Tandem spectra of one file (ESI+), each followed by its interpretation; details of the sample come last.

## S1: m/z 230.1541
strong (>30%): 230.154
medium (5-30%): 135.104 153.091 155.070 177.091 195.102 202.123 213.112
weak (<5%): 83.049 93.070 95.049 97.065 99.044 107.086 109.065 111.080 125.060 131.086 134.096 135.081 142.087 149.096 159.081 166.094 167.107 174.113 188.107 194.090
Tentative composition C15H20NO+. Retention 4.5 min.

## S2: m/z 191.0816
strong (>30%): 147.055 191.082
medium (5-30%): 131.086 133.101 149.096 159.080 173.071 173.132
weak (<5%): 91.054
Tentative composition C10H11N2O2+. (p = 0.79). Retention 4.1 min.
Annotated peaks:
  91.054 C7H7+ loss of C3H4N2O2
  147.055 C8H7N2O+ loss of C2H4O
  173.071 C10H9N2O+ loss of H2O
  191.082 precursor

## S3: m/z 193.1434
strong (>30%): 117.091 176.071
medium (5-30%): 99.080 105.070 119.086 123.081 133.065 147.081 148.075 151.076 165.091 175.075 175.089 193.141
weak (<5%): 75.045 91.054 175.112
C9H21O4+; most likely C9H20O4 as [M+H]+. No structure assigned. (p = 0.88). Retention 3.9 min.
Annotated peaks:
  75.045 C3H7O2+ loss of C6H14O2
  91.054 C7H7+ loss of C2H14O4
  99.080 C6H11O+ loss of C3H10O3
  105.070 C8H9+ loss of CH12O4
  117.091 C6H13O2+ loss of C3H8O2
  123.081 C8H11O+ loss of CH10O3

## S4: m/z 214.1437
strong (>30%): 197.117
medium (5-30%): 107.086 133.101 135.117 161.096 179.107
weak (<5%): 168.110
[M+NH4]+ of C11H16O3, probably Loliolide, CC1(C)CC(O)CC2(C)OC(=O)C=C12. (p = 0.77). Retention 5.3 min.
Candidates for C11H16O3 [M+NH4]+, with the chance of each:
  Loliolide, CC1(C)CC(O)CC2(C)OC(=O)C=C12: 77%
  8-hydroxy-5,5-dimethyl-4-oxatricyclo[5.2.1.02,6]decan-3-one, CC1(C)OC(=O)C2C3CC(O)C(C3)C21: 7%
  none of these: 16%
Annotated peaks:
  107.086 C8H11+ loss of C3H9NO3
  133.101 C10H13+ loss of CH7NO3
  135.117 C10H15+ loss of CH5NO3
  161.096 C11H13O+ loss of 2 H2O + NH3
  179.107 C11H15O2+ loss of H2O + NH3
  197.117 C11H17O3+ loss of NH3

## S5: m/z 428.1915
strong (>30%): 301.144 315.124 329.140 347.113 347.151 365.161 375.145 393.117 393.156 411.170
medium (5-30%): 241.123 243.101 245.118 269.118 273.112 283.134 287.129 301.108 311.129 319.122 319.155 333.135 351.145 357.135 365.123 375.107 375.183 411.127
C20H30NO9+; most likely C20H26O9 as [M+NH4]+. No structure assigned. (p = 0.96). Retention 5.2 min.
Annotated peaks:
  245.118 C15H17O3+ loss of C5H13NO6
  269.118 C17H17O3+ loss of C3H13NO6
  283.134 C18H19O3+ loss of C2H11NO6
  287.129 C17H19O4+ loss of C3H11NO5
  301.108 C17H17O5+ loss of C3H13NO4
  301.144 C18H21O4+ loss of C2H9NO5
  311.129 C19H19O4+ loss of CH11NO5
  315.124 C18H19O5+ loss of C2H11NO4
  319.155 C18H23O5+ loss of C2H7NO4
  329.140 C19H21O5+ loss of CH9NO4
  347.113 C18H19O7+ loss of C2H11NO2
  351.145 C18H23O7+ loss of C2H7NO2
  357.135 C20H21O6+ loss of H9NO3
  365.123 C18H21O8+ loss of C2H9NO
  365.161 C19H25O7+ loss of CH5NO2
  375.145 C20H23O7+ loss of 2 H2O + NH3

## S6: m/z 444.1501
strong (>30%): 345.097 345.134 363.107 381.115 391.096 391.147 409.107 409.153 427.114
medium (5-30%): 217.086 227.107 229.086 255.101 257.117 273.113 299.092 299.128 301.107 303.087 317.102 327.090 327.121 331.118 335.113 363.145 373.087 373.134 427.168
Ion formula C19H26NO11+; adduct and structure open. This scan alone may not settle the call. (p = 0.98). Retention 3.9 min.
Annotated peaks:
  217.086 C13H13O3+
  227.107 C15H15O2+
  229.086 C14H13O3+
  255.101 C16H15O3+ loss of C3H11NO8
  257.117 C16H17O3+ loss of C3H9NO8
  273.113 C16H17O4+ loss of C3H9NO7
  299.092 C17H15O5+ loss of C2H11NO6
  299.128 C18H19O4+ loss of CH7NO7
  301.107 C17H17O5+ loss of C2H9NO6
  303.087 C16H15O6+ loss of C3H11NO5
  317.102 C17H17O6+ loss of C2H9NO5
  331.118 C18H19O6+ loss of CH7NO5
  335.113 C17H19O7+ loss of C2H7NO4
  345.097 C18H17O7+ loss of CH9NO4
  363.107 C18H19O8+ loss of CH7NO3
  391.147 C16H25NO10+•

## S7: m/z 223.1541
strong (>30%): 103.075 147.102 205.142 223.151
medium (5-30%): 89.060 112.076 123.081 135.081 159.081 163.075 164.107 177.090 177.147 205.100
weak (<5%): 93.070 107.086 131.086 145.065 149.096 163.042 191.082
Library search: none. No confident formula. Fragments with one fitting formula: 164.107 C10H14NO+, 147.102 C7H15O3+, 112.076 C6H10NO+, 103.075 C5H11O2+, 89.060 C4H9O2+. Retention 3.9 min.

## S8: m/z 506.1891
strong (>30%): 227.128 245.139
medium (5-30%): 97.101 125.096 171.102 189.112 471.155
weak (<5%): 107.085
Tentatively the lipid SQMG 9:1;O2 (C18H32O13S, [M+NH4]+). (p = 0.56). Retention 4.8 min.
Annotated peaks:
  97.101 C7H13+
  107.085 C8H11+
  125.096 C8H13O+
  171.102 C9H15O3+
  189.112 C9H17O4+
  227.128 C12H19O4+
  245.139 C12H21O5+
  471.155 C18H31O12S+ loss of H2O + NH3

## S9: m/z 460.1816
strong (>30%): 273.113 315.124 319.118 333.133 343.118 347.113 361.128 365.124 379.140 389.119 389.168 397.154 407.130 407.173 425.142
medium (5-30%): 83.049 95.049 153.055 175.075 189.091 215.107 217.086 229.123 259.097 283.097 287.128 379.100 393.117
Ion formula C20H30NO11+; adduct and structure open. (p = 0.99). Retention 4.7 min.
Annotated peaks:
  83.049 C5H7O+
  95.049 C6H7O+
  153.055 C8H9O3+
  175.075 C11H11O2+
  189.091 C12H13O2+
  215.107 C14H15O2+
  217.086 C13H13O3+
  229.123 C15H17O2+
  283.097 C17H15O4+ loss of C3H15NO7
  287.128 C17H19O4+ loss of C3H11NO7
  315.124 C18H19O5+ loss of C2H11NO6
  319.118 C17H19O6+ loss of C3H11NO5
  333.133 C18H21O6+ loss of C2H9NO5
  343.118 C19H19O6+ loss of CH11NO5
  347.113 C18H19O7+ loss of C2H11NO4
  361.128 C19H21O7+ loss of CH9NO4
  365.124 C18H21O8+ loss of C2H9NO3
  379.140 C19H23O8+ loss of CH7NO3
  389.168 C17H27NO9+•
  393.117 C19H21O9+ loss of CH9NO2

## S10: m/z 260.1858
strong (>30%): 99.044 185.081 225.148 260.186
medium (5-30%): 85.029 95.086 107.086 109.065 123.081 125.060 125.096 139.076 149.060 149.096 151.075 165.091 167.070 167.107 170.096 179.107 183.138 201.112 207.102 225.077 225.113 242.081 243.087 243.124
C13H26NO4+; most likely C13H22O4 as [M+NH4]+. No structure assigned. (p = 0.88). Retention 4.2 min.
Annotated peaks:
  85.029 C4H5O2+ loss of C9H21NO2
  95.086 C7H11+ loss of C6H15NO4
  99.044 C5H7O2+ loss of C8H19NO2
  107.086 C8H11+ loss of C5H15NO4
  109.065 C7H9O+ loss of C6H17NO3
  123.081 C8H11O+ loss of C5H15NO3
  125.060 C7H9O2+ loss of C6H17NO2
  125.096 C8H13O+ loss of C5H13NO3
  139.076 C8H11O2+ loss of C5H15NO2
  149.096 C10H13O+ loss of C3H13NO3
  165.091 C10H13O2+ loss of C3H13NO2
  167.107 C10H15O2+ loss of C3H11NO2
  179.107 C11H15O2+ loss of C2H11NO2
  183.138 C11H19O2+ loss of C2H7NO2
  201.112 C10H17O4+ loss of C3H9N
  225.148 C13H21O3+ loss of H2O + NH3
  260.186 precursor

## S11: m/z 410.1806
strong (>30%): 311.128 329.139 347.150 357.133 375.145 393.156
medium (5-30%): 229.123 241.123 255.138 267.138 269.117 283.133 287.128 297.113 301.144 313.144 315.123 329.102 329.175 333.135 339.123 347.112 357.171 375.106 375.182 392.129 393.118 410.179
C20H28NO8+; most likely C20H24O8 as [M+NH4]+. No structure assigned. (p = 0.95). Retention 5.1 min.
Annotated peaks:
  229.123 C15H17O2+ loss of C5H11NO6
  241.123 C16H17O2+ loss of C4H11NO6
  255.138 C17H19O2+ loss of C3H9NO6
  267.138 C18H19O2+ loss of C2H9NO6
  269.117 C17H17O3+ loss of C3H11NO5
  283.133 C18H19O3+ loss of C2H9NO5
  287.128 C17H19O4+ loss of C3H9NO4
  297.113 C18H17O4+ loss of C2H11NO4
  301.144 C18H21O4+ loss of C2H7NO4
  311.128 C19H19O4+ loss of CH9NO4
  313.144 C19H21O4+ loss of CH7NO4
  315.123 C18H19O5+ loss of C2H9NO3
  329.102 C18H17O6+ loss of C2H11NO2
  329.139 C19H21O5+ loss of CH7NO3
  333.135 C18H21O6+ loss of C2H7NO2
  339.123 C20H19O5+ loss of H9NO3
  347.112 C18H19O7+ loss of C2H9NO
  347.150 C19H23O6+ loss of CH5NO2
  357.133 C20H21O6+ loss of 2 H2O + NH3
  375.145 C20H23O7+ loss of H2O + NH3
  410.179 precursor

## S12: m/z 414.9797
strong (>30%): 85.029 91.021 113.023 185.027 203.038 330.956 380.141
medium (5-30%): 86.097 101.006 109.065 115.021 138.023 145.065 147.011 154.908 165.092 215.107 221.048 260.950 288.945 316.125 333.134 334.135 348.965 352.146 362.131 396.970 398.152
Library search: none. No confident formula. Precursor loses H2O to 396.970. Fragments with one fitting formula: 113.023 C5H5O3+, 109.065 C7H9O+, 86.097 C5H12N+, 85.029 C4H5O2+. Often a marker: 86.097 (leucine or isoleucine immonium); isomers are possible. Retention 4.4 min.

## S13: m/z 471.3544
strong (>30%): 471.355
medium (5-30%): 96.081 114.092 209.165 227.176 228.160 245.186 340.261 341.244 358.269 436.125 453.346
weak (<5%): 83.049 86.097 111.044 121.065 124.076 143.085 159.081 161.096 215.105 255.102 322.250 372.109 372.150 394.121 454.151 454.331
[M+H]+ of C24H46N4O5; best candidate, uncertain: NCCCCCC(=O)NCCCCCC(=O)NCCCCCC(=O)NCCCCCC(=O)O. (p = 0.51). Retention 4.1 min.
Candidates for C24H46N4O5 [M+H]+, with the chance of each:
  NCCCCCC(=O)NCCCCCC(=O)NCCCCCC(=O)NCCCCCC(=O)O: 51%
  none of these: 49%
Annotated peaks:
  83.049 C5H7O+
  86.097 C5H12N+
  96.081 C6H10N+
  111.044 C6H7O2+
  114.092 C6H12NO+
  121.065 C8H9O+
  124.076 C7H10NO+
  143.085 C11H11+
  159.081 C11H11O+
  161.096 C11H13O+
  209.165 C12H21N2O+
  215.105 C12H13N3O+•
  227.176 C12H23N2O2+
  228.160 C12H22NO3+
  245.186 C12H25N2O3+
  255.102 C16H15O3+
  341.244 C18H33N2O4+ loss of C6H14N2O
  471.355 precursor

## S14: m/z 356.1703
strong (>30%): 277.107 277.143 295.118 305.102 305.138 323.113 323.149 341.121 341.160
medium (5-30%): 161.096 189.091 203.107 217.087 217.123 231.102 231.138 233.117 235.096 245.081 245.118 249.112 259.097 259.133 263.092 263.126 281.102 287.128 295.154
Tentative composition C17H26NO7+. (p = 0.64). Retention 5.1 min.
Annotated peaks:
  161.096 C11H13O+ loss of C6H13NO6
  189.091 C12H13O2+ loss of C5H13NO5
  203.107 C13H15O2+ loss of C4H11NO5
  217.123 C14H17O2+ loss of C3H9NO5
  231.102 C14H15O3+ loss of C3H11NO4
  231.138 C15H19O2+ loss of C2H7NO5
  233.117 C14H17O3+ loss of C3H9NO4
  235.096 C13H15O4+ loss of C4H11NO3
  245.081 C14H13O4+ loss of C3H13NO3
  245.118 C15H17O3+ loss of C2H9NO4
  249.112 C14H17O4+ loss of C3H9NO3
  259.097 C15H15O4+ loss of C2H11NO3
  259.133 C16H19O3+ loss of CH7NO4
  263.092 C14H15O5+ loss of C3H11NO2
  277.107 C15H17O5+ loss of C2H9NO2
  277.143 C16H21O4+ loss of CH5NO3
  281.102 C14H17O6+ loss of C3H9NO
  295.118 C15H19O6+ loss of C2H7NO
  295.154 C16H23O5+ loss of CH3NO2

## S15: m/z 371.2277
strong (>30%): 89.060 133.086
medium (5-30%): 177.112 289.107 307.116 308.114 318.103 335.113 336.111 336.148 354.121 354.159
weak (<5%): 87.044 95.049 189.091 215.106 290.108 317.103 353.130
[M+H]+ of C16H34O9; best candidate, uncertain: Octaethylene glycol, OCCOCCOCCOCCOCCOCCOCCOCCO. (p = 0.64). Retention 4.0 min.
Candidates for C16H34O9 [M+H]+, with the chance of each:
  Octaethylene glycol, OCCOCCOCCOCCOCCOCCOCCOCCO: 64%
  none of these: 36%
Annotated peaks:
  87.044 C4H7O2+
  89.060 C4H9O2+
  95.049 C6H7O+
  133.086 C6H13O3+
  177.112 C8H17O4+ loss of C8H18O5
  189.091 C12H13O2+ loss of C4H22O7

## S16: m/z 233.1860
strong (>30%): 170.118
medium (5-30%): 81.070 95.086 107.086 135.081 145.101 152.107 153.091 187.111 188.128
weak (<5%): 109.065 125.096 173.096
C11H25N2O3+; most likely C11H21NO3 as [M+NH4]+. No structure assigned. (p = 0.83). Retention 4.5 min.
Candidates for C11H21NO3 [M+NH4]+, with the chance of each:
  ethyl 9-amino-9-oxononanoate, CCOC(=O)CCCCCCCC(N)=O: 11%
  none of these: 89%
Annotated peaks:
  81.070 C6H9+ loss of C5H16N2O3
  95.086 C7H11+ loss of C4H14N2O3
  107.086 C8H11+ loss of C3H14N2O3
  109.065 C7H9O+ loss of C4H16N2O2
  125.096 C8H13O+ loss of C3H12N2O2
  152.107 C9H14NO+ loss of C2H11NO2
  170.118 C9H16NO2+ loss of C2H9NO
  188.128 C9H18NO3+ loss of C2H7N

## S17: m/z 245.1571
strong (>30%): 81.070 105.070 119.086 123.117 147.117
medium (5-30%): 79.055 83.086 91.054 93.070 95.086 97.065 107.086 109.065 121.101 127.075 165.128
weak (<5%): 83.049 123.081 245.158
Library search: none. Tentative formulas, best first: C13H25O2S+ (100% of fragment height). Under C13H25O2S+: fragments: 165.128 C11H17O+, 147.117 C11H15+, 127.075 C7H11O2+, 123.117 C9H15+, 123.081 C8H11O+, 119.086 C9H11+, 109.065 C7H9O+, 107.086 C8H11+, 105.070 C8H9+, 97.065 C6H9O+, 95.086 C7H11+, 93.070 C7H9+, 91.054 C7H7+, 83.086 C6H11+, 83.049 C5H7O+, 81.070 C6H9+, 79.055 C6H7+. Retention 4.7 min.

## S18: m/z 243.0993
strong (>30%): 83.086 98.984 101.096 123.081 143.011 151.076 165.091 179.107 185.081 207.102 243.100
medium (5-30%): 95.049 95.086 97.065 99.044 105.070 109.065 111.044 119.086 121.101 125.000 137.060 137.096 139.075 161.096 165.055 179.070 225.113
Tentative composition C13H16NaO3+. Another ion of the same compound would help confirm this. (p = 0.90). Retention 4.1 min.
Annotated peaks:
  83.086 C6H11+ loss of C7H5NaO3
  95.049 C6H7O+ loss of C7H9NaO2
  95.086 C7H11+ loss of C6H5NaO3
  97.065 C6H9O+ loss of C7H7NaO2
  99.044 C5H7O2+ loss of C8H9NaO
  101.096 C6H13O+ loss of C7H3NaO2
  105.070 C8H9+ loss of C5H7NaO3
  109.065 C7H9O+ loss of C6H7NaO2
  111.044 C6H7O2+ loss of C7H9NaO
  119.086 C9H11+ loss of C4H5NaO3
  123.081 C8H11O+ loss of C5H5NaO2
  137.060 C8H9O2+ loss of C5H7NaO
  137.096 C9H13O+ loss of C4H3NaO2
  139.075 C8H11O2+ loss of C5H5NaO
  143.011 C7H4NaO2+ loss of C6H12O
  151.076 C9H11O2+ loss of C4H5NaO
  161.096 C11H13O+ loss of C2H3NaO2
  165.055 C9H9O3+ loss of C4H7Na
  165.091 C10H13O2+ loss of C3H3NaO
  179.070 C10H11O3+ loss of C3H5Na
  179.107 C11H15O2+ loss of C2HNaO
  207.102 C12H15O3+ loss of CHNa
  243.100 precursor

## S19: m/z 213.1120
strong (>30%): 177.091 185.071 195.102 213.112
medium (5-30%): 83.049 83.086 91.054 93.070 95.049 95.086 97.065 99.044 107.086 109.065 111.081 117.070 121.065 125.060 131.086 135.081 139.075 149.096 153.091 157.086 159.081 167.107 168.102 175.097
C11H17O4+; most likely C11H16O4 as [M+H]+. No structure assigned. (p = 0.79). Retention 4.6 min.
Candidates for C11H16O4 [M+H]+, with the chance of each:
  1-(2-methyl-5-oxooxolan-2-yl)hexane-2,5-dione, CC(=O)CCC(=O)CC1(C)CCC(=O)O1: 27%
  4-[(2-methyl-5-oxooxolan-2-yl)methyl]pent-4-enoic acid, C=C(CCC(=O)O)CC1(C)CCC(=O)O1: 4%
  none of these: 69%
Annotated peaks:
  83.049 C5H7O+ loss of C6H10O3
  83.086 C6H11+ loss of C5H6O4
  91.054 C7H7+ loss of C4H10O4
  93.070 C7H9+ loss of C4H8O4
  95.049 C6H7O+ loss of C5H10O3
  95.086 C7H11+ loss of C4H6O4
  97.065 C6H9O+ loss of C5H8O3
  99.044 C5H7O2+ loss of C6H10O2
  107.086 C8H11+ loss of C3H6O4
  109.065 C7H9O+ loss of C4H8O3
  111.081 C7H11O+ loss of C4H6O3
  117.070 C9H9+ loss of C2H8O4
  121.065 C8H9O+ loss of C3H8O3
  125.060 C7H9O2+ loss of C4H8O2
  131.086 C10H11+ loss of CH6O4
  135.081 C9H11O+ loss of C2H6O3
  139.075 C8H11O2+ loss of C3H6O2
  149.096 C10H13O+ loss of CH2O2 + H2O
  153.091 C9H13O2+ loss of C2H4O2
  157.086 C8H13O3+ loss of C3H4O
  159.081 C11H11O+ loss of 3 H2O
  167.107 C10H15O2+ loss of CH2O2
  175.097 C8H15O4+ loss of C3H2
  177.091 C11H13O2+ loss of 2 H2O
  195.102 C11H15O3+ loss of H2O
  213.112 precursor

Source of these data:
Source given for the study: environmental samples
Material: algae extract 45% in marine DOM
Extract: PPL solid-phase extraction
Method: laboratory 1
Data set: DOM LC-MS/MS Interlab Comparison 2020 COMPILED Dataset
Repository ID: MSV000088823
